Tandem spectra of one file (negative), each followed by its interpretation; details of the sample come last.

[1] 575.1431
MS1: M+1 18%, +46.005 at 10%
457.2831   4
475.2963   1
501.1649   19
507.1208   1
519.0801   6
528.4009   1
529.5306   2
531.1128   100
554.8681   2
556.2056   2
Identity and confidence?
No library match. Candidate ion formulas, none certain: C35H22F3N2OS- (score 0.24, explains 52%). Retention 84.9 min. Energy setting: 35.

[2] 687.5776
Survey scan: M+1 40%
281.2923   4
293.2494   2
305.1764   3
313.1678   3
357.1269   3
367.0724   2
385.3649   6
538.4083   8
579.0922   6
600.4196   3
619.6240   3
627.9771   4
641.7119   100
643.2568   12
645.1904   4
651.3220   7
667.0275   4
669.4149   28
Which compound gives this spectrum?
Best ion formula, uncertain: C40H79O8-. Some main peaks are unassigned, so the spectrum may be mixed. Retention 85.3 min. Energy setting: 35.

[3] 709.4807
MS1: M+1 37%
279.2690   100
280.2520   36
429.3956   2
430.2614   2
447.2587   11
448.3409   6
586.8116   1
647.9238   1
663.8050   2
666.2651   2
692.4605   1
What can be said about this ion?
Likely CCCCCC=CCC=CCCCCCCCC(=O)OCC(COP(=O)(O)OC)OC(=O)CCCCCCCC=CCC=CCCCCC or a close isomer (C40H71O8P, [M-H]-). A better scan would help confirm this. Retention 85.4 min. Energy setting: 35.
Peak assignments: m/z 279.2690 C19H35O-
Ranked candidates for C40H71O8P [M-H]-: CCCCC=CCC=CCCCCCCCC(=O)OCC(COP(=O)(O)OCC)OC(=O)CCCCCCCC=CCC=CCCCCC (0.19) | CCCCCC=CCC=CCCCCCCCC(=O)OCC(COP(=O)(O)OC)OC(=O)CCCCCCCC=CCC=CCCCCC (0.09) | none of these (0.72)

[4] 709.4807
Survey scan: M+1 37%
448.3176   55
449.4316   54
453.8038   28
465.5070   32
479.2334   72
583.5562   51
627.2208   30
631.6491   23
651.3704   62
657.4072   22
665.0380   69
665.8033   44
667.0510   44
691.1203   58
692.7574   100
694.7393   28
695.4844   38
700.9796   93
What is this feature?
Best ion formula, uncertain: C40H70O8P-. A better scan would help confirm this. Some main peaks are unassigned, so the spectrum may be mixed. Retention 85.4 min. Energy setting: 35.

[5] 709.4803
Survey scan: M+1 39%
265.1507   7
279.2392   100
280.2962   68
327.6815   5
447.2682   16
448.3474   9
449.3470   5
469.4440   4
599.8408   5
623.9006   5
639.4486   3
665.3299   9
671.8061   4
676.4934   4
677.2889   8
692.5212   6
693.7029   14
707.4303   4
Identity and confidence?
Best ion formula, uncertain: C40H70O8P-. Some main peaks are unassigned, so the spectrum may be mixed. Retention 85.4 min. Energy setting: 35.

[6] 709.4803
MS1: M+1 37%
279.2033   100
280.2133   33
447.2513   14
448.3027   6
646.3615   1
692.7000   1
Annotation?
Best ion formula, uncertain: C40H70O8P-. A better scan would help confirm this. Some main peaks are unassigned, so the spectrum may be mixed. Retention 85.5 min. Energy setting: 35.

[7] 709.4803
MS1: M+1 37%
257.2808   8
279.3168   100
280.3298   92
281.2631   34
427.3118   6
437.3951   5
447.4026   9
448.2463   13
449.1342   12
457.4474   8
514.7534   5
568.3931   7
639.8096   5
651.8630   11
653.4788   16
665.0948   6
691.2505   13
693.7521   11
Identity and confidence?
Best ion formula, uncertain: C40H70O8P-. A better scan would help confirm this. Some main peaks are unassigned, so the spectrum may be mixed. Retention 85.5 min. Energy setting: 35.

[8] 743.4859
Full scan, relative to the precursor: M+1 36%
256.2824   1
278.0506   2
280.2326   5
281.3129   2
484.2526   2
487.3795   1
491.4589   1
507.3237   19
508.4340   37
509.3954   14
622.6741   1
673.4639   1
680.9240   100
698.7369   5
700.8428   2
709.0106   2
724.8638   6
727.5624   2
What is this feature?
Best ion formula, uncertain: C40H72O10P-. A better scan would help confirm this. Some main peaks are unassigned, so the spectrum may be mixed. Retention 85.6 min. Energy setting: 35.

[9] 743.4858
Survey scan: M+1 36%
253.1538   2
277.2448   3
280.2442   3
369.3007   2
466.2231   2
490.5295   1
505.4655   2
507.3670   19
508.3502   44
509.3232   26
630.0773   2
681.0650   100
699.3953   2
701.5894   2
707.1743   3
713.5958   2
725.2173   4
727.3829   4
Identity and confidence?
Best ion formula, uncertain: C40H72O10P-. A better scan would help confirm this. Some main peaks are unassigned, so the spectrum may be mixed. Retention 85.6 min. Energy setting: 35.

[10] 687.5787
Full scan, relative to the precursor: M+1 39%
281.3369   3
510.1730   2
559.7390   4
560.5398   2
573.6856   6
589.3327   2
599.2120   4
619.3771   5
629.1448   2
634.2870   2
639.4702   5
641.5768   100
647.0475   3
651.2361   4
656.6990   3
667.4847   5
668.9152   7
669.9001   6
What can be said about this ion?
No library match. Candidate ion formulas, none certain: C39H80N2O5P- (score 0.09, explains 25%). Retention 85.7 min. Energy setting: 35.

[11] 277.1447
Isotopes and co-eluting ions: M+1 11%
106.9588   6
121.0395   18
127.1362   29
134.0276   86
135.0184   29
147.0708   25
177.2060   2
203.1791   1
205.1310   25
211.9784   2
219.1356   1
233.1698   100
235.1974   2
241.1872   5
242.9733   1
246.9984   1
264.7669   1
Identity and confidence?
Best ion formula, uncertain: C16H21O4-. A better scan would help confirm this. Some main peaks are unassigned, so the spectrum may be mixed. Retention 85.8 min. Energy setting: 35.

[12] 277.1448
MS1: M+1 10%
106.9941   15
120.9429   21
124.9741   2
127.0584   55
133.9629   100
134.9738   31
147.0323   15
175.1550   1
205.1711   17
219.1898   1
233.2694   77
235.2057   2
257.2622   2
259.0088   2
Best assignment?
Best ion formula, uncertain: C16H21O4-. A better scan would help confirm this. Some main peaks are unassigned, so the spectrum may be mixed. Retention 85.8 min. Energy setting: 35.

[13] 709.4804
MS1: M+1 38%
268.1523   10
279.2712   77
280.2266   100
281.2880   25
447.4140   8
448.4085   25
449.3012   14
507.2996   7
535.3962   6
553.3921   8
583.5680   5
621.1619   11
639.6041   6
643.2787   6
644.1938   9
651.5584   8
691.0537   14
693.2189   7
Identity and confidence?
Best ion formula, uncertain: C40H70O8P-. A better scan would help confirm this. Some main peaks are unassigned, so the spectrum may be mixed. Retention 85.9 min. Energy setting: 35.

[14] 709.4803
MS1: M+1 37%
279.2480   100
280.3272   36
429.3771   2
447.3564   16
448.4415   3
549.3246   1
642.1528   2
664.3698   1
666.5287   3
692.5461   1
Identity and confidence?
Best ion formula, uncertain: C40H70O8P-. A better scan would help confirm this. Retention 85.9 min. Energy setting: 35.

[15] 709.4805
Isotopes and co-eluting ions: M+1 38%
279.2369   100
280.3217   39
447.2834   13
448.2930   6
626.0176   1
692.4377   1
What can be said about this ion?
Best ion formula, uncertain: C40H70O8P-. A better scan would help confirm this. Some main peaks are unassigned, so the spectrum may be mixed. Retention 86.3 min. Energy setting: 35.

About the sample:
Acquired on: LTQ-FT (Thermo Fisher Scientific)
Sample metadata: a blank or control run
Project: LC-MS analysis of parsley
